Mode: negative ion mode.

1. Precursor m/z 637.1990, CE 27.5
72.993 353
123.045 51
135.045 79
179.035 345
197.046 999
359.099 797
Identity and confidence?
Formula candidates: C26H37O18-, score 0.86; C27H41O13S2-, score 0.09. Top candidate: [M-H]- of C26H38O18. If C26H37O18-: peaks explained: 359.099 C15H19O10-, 197.046 C9H9O5-, 179.035 C9H7O4-, 135.045 C8H7O2-, 123.045 C7H7O2-, 72.993 C2HO3-.

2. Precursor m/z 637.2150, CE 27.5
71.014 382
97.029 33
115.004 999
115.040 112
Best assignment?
Formula candidates: C30H37O15-, score 0.73. Top candidate: [M-H]- of C30H38O15. If C30H37O15-: main product ions: 115.040 C5H7O3-, 115.004 C4H3O4-, 71.014 C3H3O2-.

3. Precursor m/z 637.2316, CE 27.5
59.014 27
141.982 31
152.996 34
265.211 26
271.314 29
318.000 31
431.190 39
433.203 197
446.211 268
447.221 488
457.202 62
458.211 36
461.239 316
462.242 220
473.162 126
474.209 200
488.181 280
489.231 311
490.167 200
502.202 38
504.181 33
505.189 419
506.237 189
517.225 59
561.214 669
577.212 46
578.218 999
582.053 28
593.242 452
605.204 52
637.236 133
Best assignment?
Losses from the precursor: CO2 to 593.242, C5H8O4 to 505.189.

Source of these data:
Organism listed for the study: Coptis chinensis
Instrument: Q Exactive
Dataset: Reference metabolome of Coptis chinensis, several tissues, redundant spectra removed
